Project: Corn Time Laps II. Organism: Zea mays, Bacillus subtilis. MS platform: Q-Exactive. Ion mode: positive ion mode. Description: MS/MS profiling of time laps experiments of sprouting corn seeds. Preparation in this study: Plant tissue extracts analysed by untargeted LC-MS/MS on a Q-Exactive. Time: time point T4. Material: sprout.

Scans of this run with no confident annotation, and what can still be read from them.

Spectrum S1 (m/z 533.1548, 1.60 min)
vs [above 50% of base peak] at m/z 196.0426 [C9H10NO2S+].
s [20-50%] at m/z 177.0328	179.0484	198.0218 [C8H8NO3S+]	210.0219 [C9H8NO3S+]	299.0688 [C12H15N2O5S+].
m [5-20%] at m/z 130.0498 [C5H8NO3+]	138.0548 [C7H8NO2+]	162.0219 [C5H8NO3S+]	166.0498 [C8H8NO3+]	170.0269 [C7H8NO2S+]	231.0433	233.0589	251.0480	337.0483 [C14H13N2O6S+ loss of C6H16N2O5]	354.0755 [C14H16N3O6S+ loss of C6H13NO5]	404.1121 [C15H22N3O8S+ loss of C5H7NO3]	458.1224 [C18H24N3O9S+ loss of C2H5NO2].
What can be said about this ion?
Likely formula C20H28N4O11S ([M+H]+, ion C20H29N4O11S+). (p = 0.81)

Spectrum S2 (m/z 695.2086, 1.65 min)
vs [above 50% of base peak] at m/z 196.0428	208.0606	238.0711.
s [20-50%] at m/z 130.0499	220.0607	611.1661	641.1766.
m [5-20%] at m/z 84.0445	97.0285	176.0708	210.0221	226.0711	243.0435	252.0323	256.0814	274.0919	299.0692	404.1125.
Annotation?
Precursor loses 3 H2O to 641.1766. Small ions: 130.0499 C5H8NO3+, 97.0285 C5H5O2+, 84.0445 C4H6NO+.

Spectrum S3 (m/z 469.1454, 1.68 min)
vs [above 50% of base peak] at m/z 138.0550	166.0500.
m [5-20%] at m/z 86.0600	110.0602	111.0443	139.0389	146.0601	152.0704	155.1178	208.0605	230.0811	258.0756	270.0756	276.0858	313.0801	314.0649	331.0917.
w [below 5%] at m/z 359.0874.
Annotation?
Likely metal adduct ion. (p = 0.52)

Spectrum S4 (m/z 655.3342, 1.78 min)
vs [above 50% of base peak] at m/z 655.3344 [precursor].
s [20-50%] at m/z 265.0858 [C17H13O3+].
m [5-20%] at m/z 112.1121 [C7H14N+]	119.0491 [C8H7O+]	120.0570 [C8H8O+•]	155.1180 [C8H15N2O+]	229.2025 [C11H25N4O+]	251.0706 [C16H11O3+]	464.2541 [C27H34N3O4+ loss of C7H13NO5]	493.2810 [C28H37N4O4+ loss of C6H10O5].
w [below 5%] at m/z 84.0808 [C5H10N+]	100.0757 [C5H10NO+]	129.1389 [C7H17N2+]	253.0863 [C16H13O3+]	322.1442 [C20H20NO3+]	419.1972 [C25H27N2O4+]	476.2533 [C28H34N3O4+ loss of C6H13NO5]	626.3082 [C33H44N3O9+ loss of CH3N].
Which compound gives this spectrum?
Likely formula C34H46N4O9 ([M+H]+, ion C34H47N4O9+). (p = 0.89)

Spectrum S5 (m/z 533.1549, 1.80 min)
vs [above 50% of base peak] at m/z 177.0329.
s [20-50%] at m/z 130.0499 [C5H8NO3+]	196.0427 [C9H10NO2S+]	198.0219 [C8H8NO3S+]	210.0220 [C9H8NO3S+]	251.0482.
m [5-20%] at m/z 131.0451 [C4H7N2O3+]	166.0499 [C8H8NO3+]	179.0486	231.0434	234.0219 [C11H8NO3S+]	252.0324	288.0643	306.0746	309.0532 [C13H13N2O5S+]	337.0484 [C14H13N2O6S+ loss of C6H16N2O5]	354.0757 [C14H16N3O6S+ loss of C6H13NO5]	426.0966 [C17H20N3O8S+ loss of C3H9NO3].
What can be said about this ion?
Likely formula C20H28N4O11S ([M+H]+, ion C20H29N4O11S+). (p = 0.81)

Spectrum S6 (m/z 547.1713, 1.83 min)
vs [above 50% of base peak] at m/z 196.0428 [C9H10NO2S+].
s [20-50%] at m/z 191.0485	198.0220 [C8H8NO3S+]	210.0221 [C9H8NO3S+]	251.0484.
m [5-20%] at m/z 90.0550 [C3H8NO2+]	138.0551 [C7H8NO2+]	144.0657 [C6H10NO3+]	166.0499 [C8H8NO3+]	170.0270 [C7H8NO2S+]	177.0330	193.0641	233.0592	234.0221 [C11H8NO3S+]	299.0692	302.0800	313.0846 [C13H17N2O5S+]	547.1678 [precursor].
What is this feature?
Best ion formula, uncertain: C21H31N4O11S+. (p = 0.63)

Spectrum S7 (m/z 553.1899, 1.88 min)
vs [above 50% of base peak] at m/z 166.0500 [C8H8NO3+]	194.0449 [C9H8NO4+].
s [20-50%] at m/z 212.0555 [C9H10NO5+].
m [5-20%] at m/z 85.0285 [C4H5O2+]	145.0496 [C6H9O4+]	196.0604 [C9H10NO4+]	224.0555 [C10H10NO5+].
w [below 5%] at m/z 138.0547 [C7H8NO2+].
What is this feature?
[M+NH4]+ of C21H29NO15; a weak lead is DIBOA dihexose, COc1ccc2c(c1)OC(OC1OC(CO)C(O)C(OC3OC(CO)C(O)C(O)C3O)C1O)C(=O)N2O or something close to it. (p = 0.53).
Candidates for C21H29NO15 [M+NH4]+, with the chance of each: DIBOA dihexose, COc1ccc2c(c1)OC(OC1OC(CO)C(O)C(OC3OC(CO)C(O)C(O)C3O)C1O)C(=O)N2O 26%; COc1ccc2c(c1)OC(OC1OC(CO)C(O)C(O)C1O)C(=O)N2OC1OC(CO)C(O)C(O)C1O 13%; COc1ccc2c(c1)OC(OC1OC(COC3OC(CO)C(O)C(O)C3O)C(O)C(O)C1O)C(=O)N2O (in silico) 5%; COc1ccc2c(c1)OC(OC1OC(CO)C(OC3OC(CO)C(O)C(O)C3O)C(O)C1O)C(=O)N2O (in silico) 3%; DIMBOA + O-Hex-Hex, COc1ccc2c(c1)OC(OC1OC(CO)C(O)C(O)C1OC1OC(CO)C(O)C(O)C1O)C(=O)N2O (in silico) 3%; not listed 50%

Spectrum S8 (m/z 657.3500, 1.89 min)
vs [above 50% of base peak] at m/z 147.0440 [C9H7O2+]	657.3488 [precursor].
s [20-50%] at m/z 204.1023 [C12H14NO2+]	621.3276 [C34H45N4O7+ loss of 2 H2O].
m [5-20%] at m/z 84.0808 [C5H10N+]	98.0965 [C6H12N+]	100.0755 [C5H10NO+]	155.1178 [C8H15N2O+]	166.0502 [C8H8NO3+]	169.1335 [C9H17N2O+]	273.1600 [C16H21N2O2+]	275.1750 [C16H23N2O2+]	464.2539 [C27H34N3O4+ loss of C7H15NO5]	495.2963 [C28H39N4O4+ loss of C6H10O5]	603.3176 [C34H43N4O6+ loss of 3 H2O]	639.3408 [C34H47N4O8+ loss of H2O].
w [below 5%] at m/z 153.1033	519.2982.
Best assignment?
Best ion formula, uncertain: C34H49N4O9+. This scan alone may not settle the call. (p = 0.72)

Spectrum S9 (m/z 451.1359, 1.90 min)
vs [above 50% of base peak] at m/z 166.0499 [C8H8NO3+].
s [20-50%] at m/z 138.0550 [C7H8NO2+].
m [5-20%] at m/z 110.0601 [C6H8NO+]	194.0448 [C9H8NO4+]	226.0712 [C10H12NO5+].
w [below 5%] at m/z 122.0600 [C7H8NO+].
Annotation?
Best ion formula, uncertain: C20H23N2O10+. (p = 0.72).
Candidates for C10H11NO5 [2M+H]+, with the chance of each: HDMBOA, COc1ccc2c(c1)OC(O)C(=O)N2OC 30%; 4-hydroxy-2,7-dimethoxy-1,4-benzoxazin-3-one, COc1ccc2c(c1)OC(OC)C(=O)N2O 14%; not listed 56%

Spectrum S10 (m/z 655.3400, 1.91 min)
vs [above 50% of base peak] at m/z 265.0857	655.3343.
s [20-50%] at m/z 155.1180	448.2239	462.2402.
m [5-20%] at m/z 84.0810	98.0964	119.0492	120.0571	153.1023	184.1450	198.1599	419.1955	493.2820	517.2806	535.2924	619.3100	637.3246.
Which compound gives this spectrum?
Small ions: 155.1180 C8H15N2O+, 153.1023 C8H13N2O+, 98.0964 C6H12N+, 84.0810 C5H10N+. Commonly read as 84.0810 (lysine or pipecolate immonium), though other structures fit.

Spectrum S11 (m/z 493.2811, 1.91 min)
vs [above 50% of base peak] at m/z 493.2813 [precursor].
s [20-50%] at m/z 251.0702 [C16H11O3+].
m [5-20%] at m/z 84.0809 [C5H10N+]	98.0965 [C6H12N+]	100.0757 [C5H10NO+]	112.1121 [C7H14N+]	155.1180 [C8H15N2O+]	169.1337 [C9H17N2O+]	214.1915 [C11H24N3O+]	265.0857 [C17H13O3+]	322.1435 [C20H20NO3+ loss of C8H17N3O]	348.1233 [C21H18NO4+ loss of C7H19N3]	476.2549 [C28H34N3O4+ loss of NH3].
w [below 5%] at m/z 119.0492 [C8H7O+]	129.1387 [C7H17N2+]	229.2024 [C11H25N4O+]	422.2070 [C24H28N3O4+ loss of C4H9N]	475.2707 [C28H35N4O3+ loss of H2O].
Annotation?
[M+H]+ of C28H36N4O4; a weak lead is O=C1C2c3cc(ccc3OC2c2ccc(O)cc2)C2CC(O)=NCCCN1CCCCNCCCN2 or something close to it. (p = 0.50).
Candidates for C28H36N4O4 [M+H]+, with the chance of each: O=C1C2c3cc(ccc3OC2c2ccc(O)cc2)C2CC(O)=NCCCN1CCCCNCCCN2 28%; O=C1CC2NCCCNCCCCN(CCCN1)C(=O)C=Cc1ccc(O)c(c1)Oc1ccc2cc1 17%; O=C1CC2NCCCCNCCCN(CCCN1)C(=O)C1c3cc2ccc3OC1c1ccc(O)cc1 5%; O=C1CC2NCCCNCCCCN(CCCN1)C(=O)C1c3c(cccc32)OC1c1ccc(O)cc1 4%; not listed 46%

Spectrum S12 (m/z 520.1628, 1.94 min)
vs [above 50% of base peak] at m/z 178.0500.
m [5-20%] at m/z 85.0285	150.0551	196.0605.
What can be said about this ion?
Small ions: 85.0285 C4H5O2+. Formula candidates: C19H31NNaO14+ (score 0.31, explains 100%); C25H30NO9S+ (score 0.21, explains 100%); C28H26NO9+ (score 0.10, explains 100%).

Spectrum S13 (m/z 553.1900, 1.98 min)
vs [above 50% of base peak] at m/z 166.0500 [C8H8NO3+]	194.0448 [C9H8NO4+].
s [20-50%] at m/z 212.0555 [C9H10NO5+].
m [5-20%] at m/z 85.0285 [C4H5O2+]	127.0391 [C6H7O3+]	145.0496 [C6H9O4+].
Best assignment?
[M+NH4]+ of C21H29NO15; a weak lead is DIBOA dihexose, COc1ccc2c(c1)OC(OC1OC(CO)C(O)C(OC3OC(CO)C(O)C(O)C3O)C1O)C(=O)N2O or something close to it. Class: Benzoxazines. (p = 0.53).
Candidates for C21H29NO15 [M+NH4]+, with the chance of each: DIBOA dihexose, COc1ccc2c(c1)OC(OC1OC(CO)C(O)C(OC3OC(CO)C(O)C(O)C3O)C1O)C(=O)N2O 26%; COc1ccc2c(c1)OC(OC1OC(CO)C(O)C(O)C1O)C(=O)N2OC1OC(CO)C(O)C(O)C1O 13%; COc1ccc2c(c1)OC(OC1OC(COC3OC(CO)C(O)C(O)C3O)C(O)C(O)C1O)C(=O)N2O (in silico) 5%; COc1ccc2c(c1)OC(OC1OC(CO)C(OC3OC(CO)C(O)C(O)C3O)C(O)C1O)C(=O)N2O (in silico) 3%; DIMBOA + O-Hex-Hex, COc1ccc2c(c1)OC(OC1OC(CO)C(O)C(O)C1OC1OC(CO)C(O)C(O)C1O)C(=O)N2O (in silico) 3%; not listed 50%

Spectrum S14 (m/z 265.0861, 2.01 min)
vs [above 50% of base peak] at m/z 119.0492 [C8H7O+ loss of C9H6O2]	120.0570 [C8H8O+•]	196.0604	265.0857 [precursor].
s [20-50%] at m/z 91.0542 [C7H7+ loss of C10H6O3]	146.0362 [C9H6O2+•].
m [5-20%] at m/z 117.0336 [C8H5O+ loss of C9H8O2]	137.0471	145.0285 [C9H5O2+ loss of C8H8O]	181.0369	209.0964 [C15H13O+ loss of C2O2]	219.0806 [C16H11O+ loss of CH2O2]	224.0554	237.0913 [C16H13O2+ loss of CO]	247.0754 [C17H11O2+ loss of H2O]	248.0555.
w [below 5%] at m/z 153.0546	178.0499.
What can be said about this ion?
Best ion formula, uncertain: C17H13O3+. This scan alone may not settle the call. (p = 0.86)

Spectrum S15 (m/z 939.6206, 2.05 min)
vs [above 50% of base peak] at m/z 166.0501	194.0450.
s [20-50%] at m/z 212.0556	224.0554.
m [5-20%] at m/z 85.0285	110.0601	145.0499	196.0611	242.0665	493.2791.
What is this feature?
Small ions: 110.0601 C6H8NO+, 85.0285 C4H5O2+.

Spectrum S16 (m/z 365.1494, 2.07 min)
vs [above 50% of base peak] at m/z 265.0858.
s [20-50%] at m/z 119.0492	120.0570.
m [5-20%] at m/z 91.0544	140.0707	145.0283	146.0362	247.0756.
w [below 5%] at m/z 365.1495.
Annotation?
Formula candidates: C21H21N2O4+ (score 0.81, explains 96%). Top candidate: [M+H]+ of C21H20N2O4. If C21H21N2O4+: fragment formulas: 265.0858 C17H13O3+, 247.0756 C17H11O2+, 145.0283 C9H5O2+, 140.0707 C7H10NO2+, 119.0492 C8H7O+, 91.0544 C7H7+.

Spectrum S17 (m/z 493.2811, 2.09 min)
vs [above 50% of base peak] at m/z 493.2811 [precursor].
s [20-50%] at m/z 265.0856 [C17H13O3+].
m [5-20%] at m/z 98.0964 [C6H12N+]	100.0757 [C5H10NO+]	112.1120 [C7H14N+]	119.0492 [C8H7O+]	120.0570 [C8H8O+•]	155.1179 [C8H15N2O+]	214.1914 [C11H24N3O+]	229.2023 [C11H25N4O+]	251.0701 [C16H11O3+]	450.2386 [C26H32N3O4+ loss of C2H5N]	464.2543 [C27H34N3O4+ loss of CH3N].
w [below 5%] at m/z 84.0808 [C5H10N+]	129.1386 [C7H17N2+]	212.1757 [C11H22N3O+]	322.1435 [C20H20NO3+ loss of C8H17N3O]	476.2544 [C28H34N3O4+ loss of NH3].
What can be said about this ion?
[M+H]+ of C28H36N4O4; a weak lead is O=C1C2c3cc(ccc3OC2c2ccc(O)cc2)C2CC(O)=NCCCN1CCCCNCCCN2 or something close to it. Class: 2-arylbenzofuran flavonoids. (p = 0.52).
Candidates for C28H36N4O4 [M+H]+, with the chance of each: O=C1C2c3cc(ccc3OC2c2ccc(O)cc2)C2CC(O)=NCCCN1CCCCNCCCN2 35%; O=C1CC2NCCCNCCCCN(CCCN1)C(=O)C=Cc1ccc(O)c(c1)Oc1ccc2cc1 12%; O=C1CC2NCCCNCCCCN(CCCN1)C(=O)C1c3c(cccc32)OC1c1ccc(O)cc1 11%; O=C1CC2NCCCCNCCCN(CCCN1)C(=O)C1c3cc2ccc3OC1c1ccc(O)cc1 6%; not listed 36%

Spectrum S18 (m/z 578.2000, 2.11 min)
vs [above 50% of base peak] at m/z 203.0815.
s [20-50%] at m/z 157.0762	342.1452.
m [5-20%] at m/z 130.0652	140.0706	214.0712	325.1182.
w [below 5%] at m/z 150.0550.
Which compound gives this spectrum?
Small ions: 157.0762 C10H9N2+, 140.0706 C7H10NO2+, 130.0652 C9H8N+.

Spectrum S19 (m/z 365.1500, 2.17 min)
vs [above 50% of base peak] at m/z 265.0858 [C12H18NaO3S+ loss of C4H8N2O].
s [20-50%] at m/z 119.0492 [C8H7O+]	120.0570 [C8H8O+•]	291.0868.
m [5-20%] at m/z 91.0544 [C7H7+]	145.0283 [C9H5O2+]	146.0363	247.0753	307.0919.
Annotation?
Best ion formula, uncertain: C16H26N2NaO4S+. This ion alone may not settle the call. (p = 0.71)

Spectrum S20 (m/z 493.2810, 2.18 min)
vs [above 50% of base peak] at m/z 493.2811 [precursor].
s [20-50%] at m/z 265.0857 [C17H13O3+].
m [5-20%] at m/z 98.0965 [C6H12N+]	119.0492 [C8H7O+]	120.0570 [C8H8O+•]	155.1180 [C8H15N2O+]	229.2024 [C11H25N4O+]	251.0701 [C16H11O3+]	450.2384 [C26H32N3O4+ loss of C2H5N]	464.2544 [C27H34N3O4+ loss of CH3N].
w [below 5%] at m/z 100.0757 [C5H10NO+]	112.1121 [C7H14N+]	129.1387 [C7H17N2+]	212.1760 [C11H22N3O+]	214.1914 [C11H24N3O+]	322.1436 [C20H20NO3+ loss of C8H17N3O]	419.1965 [C25H27N2O4+ loss of C3H10N2]	476.2544 [C28H34N3O4+ loss of NH3].
Which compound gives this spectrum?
[M+H]+ of C28H36N4O4; a weak lead is O=C1C2c3cc(ccc3OC2c2ccc(O)cc2)C2CC(O)=NCCCN1CCCCNCCCN2 or something close to it. (p = 0.52).
Candidates for C28H36N4O4 [M+H]+, with the chance of each: O=C1C2c3cc(ccc3OC2c2ccc(O)cc2)C2CC(O)=NCCCN1CCCCNCCCN2 35%; O=C1CC2NCCCNCCCCN(CCCN1)C(=O)C=Cc1ccc(O)c(c1)Oc1ccc2cc1 12%; O=C1CC2NCCCNCCCCN(CCCN1)C(=O)C1c3c(cccc32)OC1c1ccc(O)cc1 11%; O=C1CC2NCCCCNCCCN(CCCN1)C(=O)C1c3cc2ccc3OC1c1ccc(O)cc1 6%; not listed 36%

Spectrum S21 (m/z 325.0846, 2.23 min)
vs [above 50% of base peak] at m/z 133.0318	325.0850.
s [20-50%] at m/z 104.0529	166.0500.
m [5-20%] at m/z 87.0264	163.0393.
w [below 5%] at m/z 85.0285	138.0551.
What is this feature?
Formula candidates: C14H17N2O5S+ (score 0.51, explains 100%). Top candidate: [M+H]+ of C14H16N2O5S. If C14H17N2O5S+: fragments: 166.0500 C8H8NO3+, 163.0393 C9H7O3+, 138.0551 C7H8NO2+, 133.0318 C5H9O2S+, 104.0529 C4H10NS+, 87.0264 C4H7S+, 85.0285 C4H5O2+.

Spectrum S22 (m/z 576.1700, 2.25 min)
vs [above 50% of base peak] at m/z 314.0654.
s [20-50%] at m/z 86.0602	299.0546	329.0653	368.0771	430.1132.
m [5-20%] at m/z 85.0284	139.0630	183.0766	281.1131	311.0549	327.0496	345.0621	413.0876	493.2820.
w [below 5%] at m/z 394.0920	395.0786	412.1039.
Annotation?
Precursor loses C6H10O4 to 430.1132. Small ions: 86.0602 C4H8NO+, 85.0284 C4H5O2+.

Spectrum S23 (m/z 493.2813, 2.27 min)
vs [above 50% of base peak] at m/z 493.2811 [precursor].
s [20-50%] at m/z 265.0856 [C17H13O3+].
m [5-20%] at m/z 98.0964 [C6H12N+]	100.0757 [C5H10NO+]	112.1121 [C7H14N+]	119.0492 [C8H7O+]	120.0570 [C8H8O+•]	155.1179 [C8H15N2O+]	214.1915 [C11H24N3O+]	229.2023 [C11H25N4O+]	251.0701 [C16H11O3+]	450.2387 [C26H32N3O4+ loss of C2H5N]	464.2545 [C27H34N3O4+ loss of CH3N].
w [below 5%] at m/z 84.0808 [C5H10N+]	129.1386 [C7H17N2+]	212.1758 [C11H22N3O+]	322.1435 [C20H20NO3+ loss of C8H17N3O]	476.2541 [C28H34N3O4+ loss of NH3].
Best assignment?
[M+H]+ of C28H36N4O4; a weak lead is O=C1C2c3cc(ccc3OC2c2ccc(O)cc2)C2CC(O)=NCCCN1CCCCNCCCN2 or something close to it. (p = 0.52).
Candidates for C28H36N4O4 [M+H]+, with the chance of each: O=C1C2c3cc(ccc3OC2c2ccc(O)cc2)C2CC(O)=NCCCN1CCCCNCCCN2 35%; O=C1CC2NCCCNCCCCN(CCCN1)C(=O)C=Cc1ccc(O)c(c1)Oc1ccc2cc1 12%; O=C1CC2NCCCNCCCCN(CCCN1)C(=O)C1c3c(cccc32)OC1c1ccc(O)cc1 11%; O=C1CC2NCCCCNCCCN(CCCN1)C(=O)C1c3cc2ccc3OC1c1ccc(O)cc1 6%; not listed 36%

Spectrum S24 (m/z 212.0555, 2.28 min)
vs [above 50% of base peak] at m/z 166.0499 [C8H8NO3+ loss of CH2O2]	194.0448 [C9H8NO4+ loss of H2O].
s [20-50%] at m/z 95.0491 [C6H7O+ loss of C3H3NO4]	110.0601 [C6H8NO+ loss of C3H2O4].
m [5-20%] at m/z 122.0600 [C7H8NO+ loss of C2H2O4]	123.0440 [C7H7O2+ loss of C2H3NO3]	138.0549 [C7H8NO2+ loss of C2H2O3]	149.0472	151.0264.
Identity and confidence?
Likely DIMBOA, COc1ccc2c(c1)OC(O)C(=O)N2O (C9H9NO5, [M+H]+). Class: Benzoxazines. (p = 0.80).
Candidates for C9H9NO5 [M+H]+, with the chance of each: DIMBOA, COc1ccc2c(c1)OC(O)C(=O)N2O 80%; not listed 20%

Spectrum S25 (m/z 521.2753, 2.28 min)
vs [above 50% of base peak] at m/z 265.0857 [C17H13O3+]	521.2759 [precursor].
s [20-50%] at m/z 119.0492 [C8H7O+]	155.1180 [C8H15N2O+]	239.1866 [C12H23N4O+]	257.1971 [C12H25N4O2+].
m [5-20%] at m/z 89.0598	120.0570 [C8H8O+•]	229.2024 [C11H25N4O+]	313.0814 [C16H13N2O5+]	419.1965 [C25H27N2O4+ loss of C4H10N2O]	493.2809 [C28H37N4O4+ loss of CO]	504.2487 [C29H34N3O5+ loss of NH3].
w [below 5%] at m/z 85.0761 [C4H9N2+]	91.0542 [C7H7+]	157.1337 [C8H17N2O+]	240.1706 [C12H22N3O2+]	503.2654 [C29H35N4O4+ loss of H2O].
Which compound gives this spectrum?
Best ion formula, uncertain: C29H37N4O5+. (p = 0.63)
